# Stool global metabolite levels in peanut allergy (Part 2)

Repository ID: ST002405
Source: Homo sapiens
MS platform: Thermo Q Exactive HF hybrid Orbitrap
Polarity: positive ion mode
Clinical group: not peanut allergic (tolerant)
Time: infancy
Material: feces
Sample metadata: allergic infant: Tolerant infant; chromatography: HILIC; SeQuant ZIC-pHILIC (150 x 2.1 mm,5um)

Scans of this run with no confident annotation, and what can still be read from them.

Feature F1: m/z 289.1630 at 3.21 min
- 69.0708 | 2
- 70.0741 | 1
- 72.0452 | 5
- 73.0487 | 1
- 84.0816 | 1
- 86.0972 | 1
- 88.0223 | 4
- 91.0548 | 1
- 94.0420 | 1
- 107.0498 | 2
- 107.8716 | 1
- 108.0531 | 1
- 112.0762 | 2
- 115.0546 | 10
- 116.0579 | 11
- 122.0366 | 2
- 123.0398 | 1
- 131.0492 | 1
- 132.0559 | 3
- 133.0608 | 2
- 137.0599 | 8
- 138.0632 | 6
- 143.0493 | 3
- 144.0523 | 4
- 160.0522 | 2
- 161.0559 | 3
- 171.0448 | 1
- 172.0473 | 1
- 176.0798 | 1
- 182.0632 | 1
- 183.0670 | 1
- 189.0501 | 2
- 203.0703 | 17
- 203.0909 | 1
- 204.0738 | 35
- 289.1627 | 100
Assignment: Ion formula probably C17H22NO3+. What was isolated is the M+1 isotope of that ion.

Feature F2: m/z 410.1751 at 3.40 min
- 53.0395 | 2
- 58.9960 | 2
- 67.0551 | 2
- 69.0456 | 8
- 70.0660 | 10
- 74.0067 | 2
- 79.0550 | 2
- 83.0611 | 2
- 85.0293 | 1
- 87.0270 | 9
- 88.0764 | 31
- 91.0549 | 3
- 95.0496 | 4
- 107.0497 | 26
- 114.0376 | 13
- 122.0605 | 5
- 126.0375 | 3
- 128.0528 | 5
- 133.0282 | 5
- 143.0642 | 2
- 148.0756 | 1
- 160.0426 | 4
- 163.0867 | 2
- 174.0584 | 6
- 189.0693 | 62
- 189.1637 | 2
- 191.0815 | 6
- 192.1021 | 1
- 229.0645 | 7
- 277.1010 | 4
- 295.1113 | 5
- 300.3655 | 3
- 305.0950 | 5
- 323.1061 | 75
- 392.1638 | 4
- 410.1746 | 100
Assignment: Tentative formulas, best first: C19H28N3O5S+, score 0.52. Top candidate: [M+H]+ of C19H27N3O5S. Assuming C19H28N3O5S+: fragment formulas: 392.1638 C19H26N3O4S+, 323.1061 C15H19N2O4S+, 305.0950 C15H17N2O3S+, 295.1113 C14H19N2O3S+, 277.1010 C14H17N2O2S+, 191.0815 C10H11N2O2+, 174.0584 C7H12NO2S+, 160.0426 C6H10NO2S+, 133.0282 C8H5O2+, 128.0528 C6H10NS+, 122.0605 C7H8NO+, 114.0376 C5H8NS+, 107.0497 C7H7O+, 95.0496 C6H7O+, 91.0549 C7H7+, 88.0764 C4H10NO+, 87.0270 C4H7S+, 70.0660 C4H8N+, 69.0456 C3H5N2+.

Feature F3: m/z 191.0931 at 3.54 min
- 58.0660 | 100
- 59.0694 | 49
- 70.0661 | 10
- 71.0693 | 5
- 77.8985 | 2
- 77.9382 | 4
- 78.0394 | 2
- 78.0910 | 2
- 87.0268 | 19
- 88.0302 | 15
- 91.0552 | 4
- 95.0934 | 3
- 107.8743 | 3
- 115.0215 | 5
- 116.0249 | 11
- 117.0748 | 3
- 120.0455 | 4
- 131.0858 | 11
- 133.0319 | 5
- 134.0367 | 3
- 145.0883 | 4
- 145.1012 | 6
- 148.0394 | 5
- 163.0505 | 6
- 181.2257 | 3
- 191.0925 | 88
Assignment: Ion C8H16NO2S+, likely [M+H]+ of C8H15NO2S; structure open. What was isolated is the M+1 isotope of that ion. Confidence 0.92.

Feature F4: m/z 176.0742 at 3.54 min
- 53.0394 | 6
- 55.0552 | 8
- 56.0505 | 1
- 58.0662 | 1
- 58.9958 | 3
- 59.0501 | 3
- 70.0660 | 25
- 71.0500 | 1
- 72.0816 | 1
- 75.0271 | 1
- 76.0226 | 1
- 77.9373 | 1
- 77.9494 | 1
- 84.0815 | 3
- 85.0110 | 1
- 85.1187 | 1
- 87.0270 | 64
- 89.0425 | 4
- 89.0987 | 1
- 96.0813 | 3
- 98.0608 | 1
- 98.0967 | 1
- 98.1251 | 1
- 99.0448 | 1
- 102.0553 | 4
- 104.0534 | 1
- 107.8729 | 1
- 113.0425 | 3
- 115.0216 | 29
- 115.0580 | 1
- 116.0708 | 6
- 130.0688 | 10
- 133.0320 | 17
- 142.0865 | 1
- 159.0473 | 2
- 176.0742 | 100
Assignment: Tentatively 2,5,5-trimethylthiazolidine-4-carboxylic acid, CC1NC(C(=O)O)C(C)(C)S1 (C7H13NO2S, [M+H]+). Class: Carboxylic acids and derivatives. Confidence 0.64.
Chance of each structure for C7H13NO2S [M+H]+: 2,5,5-trimethylthiazolidine-4-carboxylic acid, CC1NC(C(=O)O)C(C)(C)S1 (0.64); 5,6-dimethylthiomorpholine-3-carboxylic acid, CC1NC(C(=O)O)CSC1C (0.04); not listed (0.32)
Peaks: m/z 53.0394 C4H5+; m/z 55.0552 C4H7+; m/z 58.9958 C2H3S+; m/z 59.0501 C3H7O+; m/z 70.0660 C4H8N+; m/z 84.0815 C5H10N+; m/z 87.0270 C4H7S+; m/z 89.0425 C4H9S+; m/z 96.0813 C6H10N+; m/z 102.0553 C4H8NO2+; m/z 113.0425 C6H9S+; m/z 115.0216 C5H7OS+; m/z 116.0708 C5H10NO2+; m/z 130.0688 C6H12NS+; m/z 133.0320 C5H9O2S+; m/z 176.0742 C7H14NO2S+ (precursor)

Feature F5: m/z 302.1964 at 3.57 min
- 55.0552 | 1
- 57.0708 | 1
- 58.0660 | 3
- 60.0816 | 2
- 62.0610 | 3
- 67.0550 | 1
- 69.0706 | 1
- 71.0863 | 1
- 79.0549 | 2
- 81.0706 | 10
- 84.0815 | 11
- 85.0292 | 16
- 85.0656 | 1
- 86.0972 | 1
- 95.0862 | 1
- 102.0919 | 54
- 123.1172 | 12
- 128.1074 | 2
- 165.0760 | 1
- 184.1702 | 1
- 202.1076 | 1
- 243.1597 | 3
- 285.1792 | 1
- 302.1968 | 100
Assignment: Tentatively CC1(C)CC(OC(=O)CCC(=O)O)CC(C)(C)N1CCO (C15H27NO5, [M+H]+). Confidence 0.61.
Chance of each structure for C15H27NO5 [M+H]+: CC1(C)CC(OC(=O)CCC(=O)O)CC(C)(C)N1CCO (0.61); CC1(C)CC(O)CC(C)(C)N1CCOC(=O)CCC(=O)O (0.05); CCON1C(C)(C)CC(OC(=O)CCC(=O)O)CC1(C)C (0.04); CC(O)N1C(C)(C)CC(OC(=O)CCC(=O)O)CC1(C)C (0.03); not listed (0.27)
Peaks: m/z 58.0660 C3H8N+; m/z 62.0610 C2H8NO+; m/z 79.0549 C6H7+; m/z 81.0706 C6H9+; m/z 84.0815 C5H10N+; m/z 85.0292 C4H5O2+; m/z 102.0919 C5H12NO+; m/z 123.1172 C9H15+; m/z 243.1597 C13H23O4+; m/z 302.1968 C15H28NO5+ (precursor)

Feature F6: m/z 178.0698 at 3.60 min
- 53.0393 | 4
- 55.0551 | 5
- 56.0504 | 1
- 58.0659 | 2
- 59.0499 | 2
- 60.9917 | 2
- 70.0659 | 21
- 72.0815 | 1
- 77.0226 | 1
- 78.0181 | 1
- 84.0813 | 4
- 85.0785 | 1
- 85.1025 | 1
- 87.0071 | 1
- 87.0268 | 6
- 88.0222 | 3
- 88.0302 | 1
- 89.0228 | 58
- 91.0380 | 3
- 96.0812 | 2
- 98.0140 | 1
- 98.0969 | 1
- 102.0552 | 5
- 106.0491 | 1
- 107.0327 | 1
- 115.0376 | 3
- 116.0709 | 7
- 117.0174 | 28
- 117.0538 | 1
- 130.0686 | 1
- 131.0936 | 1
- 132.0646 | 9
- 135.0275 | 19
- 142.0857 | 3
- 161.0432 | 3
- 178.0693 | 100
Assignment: Tentative formulas, best first: C6H12NO5+, score 0.81. Assuming C6H12NO5+: fragments: 117.0174 C4H5O4+, 116.0709 C5H10NO2+, 102.0552 C4H8NO2+, 91.0380 C3H7O3+, 89.0228 C3H5O3+, 70.0659 C4H8N+, 55.0551 C4H7+, 53.0393 C4H5+. Neutral losses: CH2O2 to 132.0646.

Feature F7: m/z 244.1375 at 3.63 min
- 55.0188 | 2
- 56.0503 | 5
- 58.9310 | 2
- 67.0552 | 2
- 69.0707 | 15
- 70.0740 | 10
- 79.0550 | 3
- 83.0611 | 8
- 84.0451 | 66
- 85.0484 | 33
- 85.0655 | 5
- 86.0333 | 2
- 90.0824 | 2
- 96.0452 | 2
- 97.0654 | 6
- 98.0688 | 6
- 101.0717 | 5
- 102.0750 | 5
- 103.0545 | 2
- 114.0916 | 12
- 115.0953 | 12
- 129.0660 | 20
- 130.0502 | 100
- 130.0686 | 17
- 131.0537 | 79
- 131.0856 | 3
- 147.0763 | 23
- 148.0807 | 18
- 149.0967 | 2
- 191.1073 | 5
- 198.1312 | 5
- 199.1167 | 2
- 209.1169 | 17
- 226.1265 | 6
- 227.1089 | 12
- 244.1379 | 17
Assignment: Ion formula probably C11H19N2O4+. What was isolated is the M+1 isotope of that ion. Confidence 0.82.

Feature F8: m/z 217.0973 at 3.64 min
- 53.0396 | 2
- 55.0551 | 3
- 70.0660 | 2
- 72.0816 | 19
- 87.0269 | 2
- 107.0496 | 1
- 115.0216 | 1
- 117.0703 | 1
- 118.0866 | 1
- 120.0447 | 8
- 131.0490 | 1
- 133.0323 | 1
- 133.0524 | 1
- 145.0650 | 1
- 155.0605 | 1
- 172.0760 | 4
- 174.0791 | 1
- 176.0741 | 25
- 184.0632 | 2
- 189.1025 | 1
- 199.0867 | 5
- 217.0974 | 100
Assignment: Neutral losses: H2O to 199.0867, CH3NO to 172.0760. Small ions: 72.0816 C4H10N+, 70.0660 C4H8N+, 55.0551 C4H7+, 53.0396 C4H5+.
